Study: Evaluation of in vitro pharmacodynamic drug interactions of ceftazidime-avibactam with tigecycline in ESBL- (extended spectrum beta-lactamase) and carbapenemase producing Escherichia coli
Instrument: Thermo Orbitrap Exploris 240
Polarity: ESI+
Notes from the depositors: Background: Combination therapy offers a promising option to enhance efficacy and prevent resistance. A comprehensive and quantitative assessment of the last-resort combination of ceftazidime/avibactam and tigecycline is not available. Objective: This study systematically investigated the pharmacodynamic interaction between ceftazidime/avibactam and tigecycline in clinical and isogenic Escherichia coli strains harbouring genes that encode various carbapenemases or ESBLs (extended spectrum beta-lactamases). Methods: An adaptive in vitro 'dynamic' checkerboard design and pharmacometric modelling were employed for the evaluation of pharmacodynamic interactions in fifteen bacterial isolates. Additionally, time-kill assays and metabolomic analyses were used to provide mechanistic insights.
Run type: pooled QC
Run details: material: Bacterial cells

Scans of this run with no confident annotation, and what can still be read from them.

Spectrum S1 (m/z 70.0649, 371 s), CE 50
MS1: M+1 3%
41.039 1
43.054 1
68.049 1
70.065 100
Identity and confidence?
Ion formula C4H8N+; adduct and structure open. May be an in-source fragment.
Peak assignments: 70.065: C4H8N+ (precursor) | 43.054: C3H7+ (HCN lost) | 41.039: C3H5+ (CH3N lost)

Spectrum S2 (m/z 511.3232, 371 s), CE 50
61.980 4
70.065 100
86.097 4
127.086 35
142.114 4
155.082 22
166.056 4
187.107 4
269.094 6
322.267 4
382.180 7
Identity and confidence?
Tentative composition C24H43N6O6+. This ion alone may not settle the call. The spectrum may be mixed.
Peak assignments: 187.107: C8H15N2O3+ | 155.082: C7H11N2O2+ | 127.086: C6H11N2O+ | 70.065: C4H8N+

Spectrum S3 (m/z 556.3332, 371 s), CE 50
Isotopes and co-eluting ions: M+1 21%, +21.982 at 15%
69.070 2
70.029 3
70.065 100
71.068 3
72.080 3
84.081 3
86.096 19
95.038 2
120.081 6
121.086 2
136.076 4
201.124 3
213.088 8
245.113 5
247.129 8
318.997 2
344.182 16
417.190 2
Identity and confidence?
Likely formula C26H45N5O8 ([M+H]+, ion C26H46N5O8+).
Peak assignments: 344.182: C15H26N3O6+ | 247.129: C10H19N2O5+ | 245.113: C10H17N2O5+ | 136.076: C8H10NO+ | 120.081: C8H10N+ | 86.096: C5H12N+ | 70.065: C4H8N+

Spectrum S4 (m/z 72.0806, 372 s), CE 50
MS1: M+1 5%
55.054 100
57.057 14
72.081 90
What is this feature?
Ion formula C4H10N+; adduct and structure open.
Peak assignments: 72.081: C4H10N+ (precursor) | 55.054: C4H7+ (NH3 lost)

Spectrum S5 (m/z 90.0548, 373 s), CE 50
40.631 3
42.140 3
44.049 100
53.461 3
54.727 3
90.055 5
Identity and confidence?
Likely formula C3H7NO2 ([M+H]+, ion C3H8NO2+). A better scan would help confirm this.
Structure candidates for C3H7NO2 [M+H]+, most likely first: Alanine, CC(N)C(=O)O 0.46 | Sarcosine, CNCC(=O)O 0.12 | other 0.42
Peak assignments: 90.055: C3H8NO2+ (precursor) | 44.049: C2H6N+ (CH2O2 lost)

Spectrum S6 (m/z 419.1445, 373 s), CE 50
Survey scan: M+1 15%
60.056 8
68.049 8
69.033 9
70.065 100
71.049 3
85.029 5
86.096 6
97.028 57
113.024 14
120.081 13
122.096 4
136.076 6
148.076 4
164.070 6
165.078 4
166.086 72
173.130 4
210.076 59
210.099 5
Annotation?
The ion at 210.076 would be the monomer if this is a proton-bound dimer. Tentative formulas, best first: C20H23N2O8+ (score 0.87, explains 93%). Top candidate: [M+H]+ of C20H22N2O8. If C20H23N2O8+: fragments: 210.076 C10H12NO4+, 166.086 C9H12NO2+, 164.070 C9H10NO2+, 148.076 C9H10NO+, 136.076 C8H10NO+, 122.096 C8H12N+, 120.081 C8H10N+, 113.024 C5H5O3+, 97.028 C5H5O2+, 86.096 C5H12N+, 85.029 C4H5O2+, 70.065 C4H8N+, 69.033 C4H5O+, 68.049 C4H6N+. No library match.

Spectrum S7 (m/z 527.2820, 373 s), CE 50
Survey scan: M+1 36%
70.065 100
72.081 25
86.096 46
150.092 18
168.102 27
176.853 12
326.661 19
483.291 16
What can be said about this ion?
Low-mass fragments fit 168.102 C9H14NO2+, 86.096 C5H12N+, 72.081 C4H10N+, 70.065 C4H8N+. No confident formula. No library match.

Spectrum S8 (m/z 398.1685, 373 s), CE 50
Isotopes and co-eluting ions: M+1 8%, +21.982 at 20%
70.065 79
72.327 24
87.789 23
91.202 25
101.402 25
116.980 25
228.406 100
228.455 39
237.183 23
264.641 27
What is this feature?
Ion formula C16H29KN3O6+; adduct and structure open. This ion alone may not settle the call. Some main peaks are unassigned, so the spectrum may be mixed.

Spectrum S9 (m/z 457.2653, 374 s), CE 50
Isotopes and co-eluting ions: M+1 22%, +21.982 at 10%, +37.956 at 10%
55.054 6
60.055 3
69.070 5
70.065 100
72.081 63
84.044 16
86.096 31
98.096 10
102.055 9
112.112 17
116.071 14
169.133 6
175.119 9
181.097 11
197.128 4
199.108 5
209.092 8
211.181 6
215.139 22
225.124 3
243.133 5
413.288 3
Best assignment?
Likely formula C21H36N4O7 ([M+H]+, ion C21H37N4O7+).
Peak assignments: 243.133: C11H19N2O4+ | 215.139: C10H19N2O3+ | 211.181: C12H23N2O+ | 209.092: C10H13N2O3+ | 199.108: C9H15N2O3+ | 181.097: C9H13N2O2+ | 175.119: C6H15N4O2+ | 169.133: C9H17N2O+ | 116.071: C5H10NO2+ | 112.112: C7H14N+ | 102.055: C4H8NO2+ | 98.096: C6H12N+ | 86.096: C5H12N+ | 84.044: C4H6NO+ | 72.081: C4H10N+ | 70.065: C4H8N+ | 69.070: C5H9+ | 55.054: C4H7+

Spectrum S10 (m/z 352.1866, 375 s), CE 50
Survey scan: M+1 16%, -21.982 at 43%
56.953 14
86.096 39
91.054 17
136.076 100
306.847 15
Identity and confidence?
Likely formula C17H25N3O5 ([M+H]+, ion C17H26N3O5+).
Structure candidates for C17H25N3O5 [M+H]+, most likely first: Tyr-Leu-Gly, CC(C)CC(NC(=O)C(N)Cc1ccc(O)cc1)C(=O)NCC(=O)O 0.30 | Tyr-Ile-Gly, CCC(C)C(NC(=O)C(N)Cc1ccc(O)cc1)C(=O)NCC(=O)O 0.08 | Leu-Tyr-Gly, CC(C)CC(N)C(=O)NC(Cc1ccc(O)cc1)C(=O)NCC(=O)O 0.05 | Tyr-Gly-Ile, CCC(C)C(NC(=O)CNC(=O)C(N)Cc1ccc(O)cc1)C(=O)O 0.03 | other 0.54
Peak assignments: 136.076: C8H10NO+ | 91.054: C7H7+ | 86.096: C5H12N+

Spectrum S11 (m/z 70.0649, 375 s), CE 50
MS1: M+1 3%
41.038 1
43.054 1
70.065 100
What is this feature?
Ion formula C4H8N+; adduct and structure open. May be an in-source fragment.
Peak assignments: 70.065: C4H8N+ (precursor) | 43.054: C3H7+ (HCN lost) | 41.038: C3H5+ (CH3N lost)

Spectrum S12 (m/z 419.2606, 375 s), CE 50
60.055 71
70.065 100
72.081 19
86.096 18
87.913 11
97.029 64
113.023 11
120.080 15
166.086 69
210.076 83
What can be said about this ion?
Low-mass fragments fit 166.086 C9H12NO2+, 120.080 C8H10N+, 113.023 C5H5O3+, 97.029 C5H5O2+, 86.096 C5H12N+, 72.081 C4H10N+, 70.065 C4H8N+. No confident formula. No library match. The spectrum may be mixed.

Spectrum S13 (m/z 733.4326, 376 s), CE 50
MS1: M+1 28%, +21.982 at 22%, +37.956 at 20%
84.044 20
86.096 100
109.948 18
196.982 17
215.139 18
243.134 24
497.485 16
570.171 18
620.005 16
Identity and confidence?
Low-mass fragments fit 86.096 C5H12N+, 84.044 C4H6NO+. No confident formula. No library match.

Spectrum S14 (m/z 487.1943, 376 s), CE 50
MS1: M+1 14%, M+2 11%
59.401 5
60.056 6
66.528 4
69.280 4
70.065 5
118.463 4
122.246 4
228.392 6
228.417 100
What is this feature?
Ion formula C22H32KN4O6+; adduct and structure open. This ion alone may not settle the call. Some main peaks are unassigned, so the spectrum may be mixed.

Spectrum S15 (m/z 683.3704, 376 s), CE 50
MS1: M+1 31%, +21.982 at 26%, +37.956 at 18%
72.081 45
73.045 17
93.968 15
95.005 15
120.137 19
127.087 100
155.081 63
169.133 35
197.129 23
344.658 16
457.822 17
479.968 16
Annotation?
Low-mass fragments fit 169.133 C9H17N2O+, 155.081 C7H11N2O2+, 127.087 C6H11N2O+, 72.081 C4H10N+. No confident formula. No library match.
